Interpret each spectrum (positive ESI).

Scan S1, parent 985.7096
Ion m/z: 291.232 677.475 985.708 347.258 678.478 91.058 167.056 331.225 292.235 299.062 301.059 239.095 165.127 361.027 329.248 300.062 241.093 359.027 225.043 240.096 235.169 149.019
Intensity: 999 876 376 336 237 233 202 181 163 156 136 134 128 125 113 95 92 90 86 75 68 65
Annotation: Unknown. Retention time: 597 s.

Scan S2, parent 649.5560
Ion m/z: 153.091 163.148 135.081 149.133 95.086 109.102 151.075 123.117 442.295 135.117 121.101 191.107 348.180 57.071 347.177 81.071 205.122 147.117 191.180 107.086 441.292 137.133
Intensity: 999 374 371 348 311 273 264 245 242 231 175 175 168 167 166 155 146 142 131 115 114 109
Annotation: Ranked ion formulas (unconfirmed): C44H73O3+, score 0.71. Top candidate: [M+H]+ of C44H72O3. Assuming C44H73O3+: main product ions: 205.122 C13H17O2+, 191.180 C14H23+, 191.107 C12H15O2+, 163.148 C12H19+, 153.091 C9H13O2+, 151.075 C9H11O2+, 149.133 C11H17+, 147.117 C11H15+, 137.133 C10H17+, 135.117 C10H15+, 135.081 C9H11O+, 121.101 C9H13+, 109.102 C8H13+, 107.086 C8H11+, 95.086 C7H11+, 81.071 C6H9+, 57.071 C4H9+. Retention time: 598 s.

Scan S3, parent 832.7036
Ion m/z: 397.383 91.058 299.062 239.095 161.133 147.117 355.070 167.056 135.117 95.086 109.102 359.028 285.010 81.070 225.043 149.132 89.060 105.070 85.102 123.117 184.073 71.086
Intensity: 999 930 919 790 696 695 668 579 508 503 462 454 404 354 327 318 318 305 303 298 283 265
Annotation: The ion is C51H94NO7+. Class: Steroids and steroid derivatives. A better scan would help confirm this. Retention time: 600 s.
Peaks:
- 71.086 = C5H11+
- 81.070 = C6H9+
- 85.102 = C6H13+
- 95.086 = C7H11+
- 105.070 = C8H9+
- 109.102 = C8H13+
- 135.117 = C10H15+
- 147.117 = C11H15+
- 149.132 = C11H17+
- 161.133 = C12H17+
- 167.056 = C5H11O6+
- 184.073 = C9H12O4+•
- 239.095 = C15H13NO2+•
- 397.383 = C29H49+

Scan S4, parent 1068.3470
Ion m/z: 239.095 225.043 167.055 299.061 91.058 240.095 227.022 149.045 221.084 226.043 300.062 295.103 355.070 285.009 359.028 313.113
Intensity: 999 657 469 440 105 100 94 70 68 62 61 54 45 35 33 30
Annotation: Reads as siloxane background ion. Retention time: 603 s.

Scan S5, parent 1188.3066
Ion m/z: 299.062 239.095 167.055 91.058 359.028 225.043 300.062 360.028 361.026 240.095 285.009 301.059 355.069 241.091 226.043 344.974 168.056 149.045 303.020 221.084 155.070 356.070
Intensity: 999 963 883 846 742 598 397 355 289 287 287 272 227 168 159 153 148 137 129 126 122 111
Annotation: Reads as siloxane background ion. Retention time: 608 s.

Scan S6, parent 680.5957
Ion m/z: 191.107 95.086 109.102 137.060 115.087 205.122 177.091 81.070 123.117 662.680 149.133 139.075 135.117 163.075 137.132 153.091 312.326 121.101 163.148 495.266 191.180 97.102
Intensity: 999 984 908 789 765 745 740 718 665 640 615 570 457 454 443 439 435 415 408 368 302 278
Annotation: By mass alone: 163.148 C12H19+, 149.133 C11H17+, 137.132 C10H17+, 135.117 C10H15+, 121.101 C9H13+, 115.087 C5H11N2O+, 109.102 C8H13+, 97.102 C7H13+, 95.086 C7H11+, 81.070 C6H9+. Ranked ion formulas (unconfirmed): C45H78NO3+, score 0.47. Retention time: 619 s.

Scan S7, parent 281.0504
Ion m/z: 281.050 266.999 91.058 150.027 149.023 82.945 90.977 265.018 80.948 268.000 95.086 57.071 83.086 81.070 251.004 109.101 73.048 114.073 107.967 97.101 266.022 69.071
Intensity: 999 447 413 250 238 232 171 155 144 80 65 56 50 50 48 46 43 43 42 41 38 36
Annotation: By mass alone: 69.071 C5H9+, 57.071 C4H9+. Retention time: 620 s.

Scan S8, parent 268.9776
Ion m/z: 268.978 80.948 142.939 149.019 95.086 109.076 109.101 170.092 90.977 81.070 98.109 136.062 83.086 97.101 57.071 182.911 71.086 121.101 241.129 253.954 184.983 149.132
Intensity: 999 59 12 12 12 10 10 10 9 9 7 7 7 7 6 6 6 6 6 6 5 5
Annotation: By mass alone: 57.071 C4H9+. Retention time: 621 s.

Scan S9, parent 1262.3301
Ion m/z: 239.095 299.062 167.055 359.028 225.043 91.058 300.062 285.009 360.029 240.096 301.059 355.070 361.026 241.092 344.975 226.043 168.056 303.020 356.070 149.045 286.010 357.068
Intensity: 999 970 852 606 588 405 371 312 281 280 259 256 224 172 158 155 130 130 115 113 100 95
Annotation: Reads as siloxane background ion. Retention time: 622 s.

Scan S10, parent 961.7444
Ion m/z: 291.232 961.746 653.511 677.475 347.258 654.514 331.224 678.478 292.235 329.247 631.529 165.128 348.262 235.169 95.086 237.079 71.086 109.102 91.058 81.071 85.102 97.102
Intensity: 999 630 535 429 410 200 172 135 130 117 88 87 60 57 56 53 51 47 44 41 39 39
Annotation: By mass alone: 95.086 C7H11+, 71.086 C5H11+. Retention time: 634 s.

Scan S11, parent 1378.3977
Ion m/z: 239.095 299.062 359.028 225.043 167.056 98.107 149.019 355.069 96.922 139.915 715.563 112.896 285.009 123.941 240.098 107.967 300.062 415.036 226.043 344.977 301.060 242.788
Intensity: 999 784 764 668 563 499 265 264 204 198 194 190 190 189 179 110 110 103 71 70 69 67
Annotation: Reads as siloxane background ion. Retention time: 634 s.

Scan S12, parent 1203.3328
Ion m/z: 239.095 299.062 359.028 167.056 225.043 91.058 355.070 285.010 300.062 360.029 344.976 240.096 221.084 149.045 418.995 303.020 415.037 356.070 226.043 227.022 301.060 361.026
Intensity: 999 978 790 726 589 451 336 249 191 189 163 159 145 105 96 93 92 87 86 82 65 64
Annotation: Reads as siloxane background ion. Retention time: 636 s.

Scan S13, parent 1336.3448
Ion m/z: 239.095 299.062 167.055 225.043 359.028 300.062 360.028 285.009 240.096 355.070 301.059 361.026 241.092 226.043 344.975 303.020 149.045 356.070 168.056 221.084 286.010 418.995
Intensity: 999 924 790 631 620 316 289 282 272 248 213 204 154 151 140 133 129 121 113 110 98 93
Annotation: Reads as siloxane background ion. Retention time: 638 s.

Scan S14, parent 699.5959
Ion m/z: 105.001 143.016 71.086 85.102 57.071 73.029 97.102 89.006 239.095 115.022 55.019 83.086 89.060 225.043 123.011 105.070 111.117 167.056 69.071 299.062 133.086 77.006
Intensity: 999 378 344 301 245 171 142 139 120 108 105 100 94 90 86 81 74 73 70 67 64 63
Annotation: By mass alone: 111.117 C8H15+, 105.070 C8H9+, 97.102 C7H13+, 89.060 C4H9O2+, 85.102 C6H13+, 83.086 C6H11+, 73.029 C3H5O2+, 71.086 C5H11+, 69.071 C5H9+, 57.071 C4H9+, 55.019 C3H3O+. Ranked ion formulas (unconfirmed): C42H83O5S+, score 0.12. Retention time: 646 s.

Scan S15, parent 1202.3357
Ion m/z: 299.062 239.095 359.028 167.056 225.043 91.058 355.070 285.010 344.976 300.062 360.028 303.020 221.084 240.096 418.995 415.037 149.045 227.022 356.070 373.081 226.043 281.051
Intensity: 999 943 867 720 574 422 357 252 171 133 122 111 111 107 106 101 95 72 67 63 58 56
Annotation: Reads as siloxane background ion. Retention time: 648 s.

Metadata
Organism: Mus musculus
MS platform: Q Exactive Plus
Strain: Neuro-2a
Dose: 0
Material: cells
Treatment: untreated control
Title: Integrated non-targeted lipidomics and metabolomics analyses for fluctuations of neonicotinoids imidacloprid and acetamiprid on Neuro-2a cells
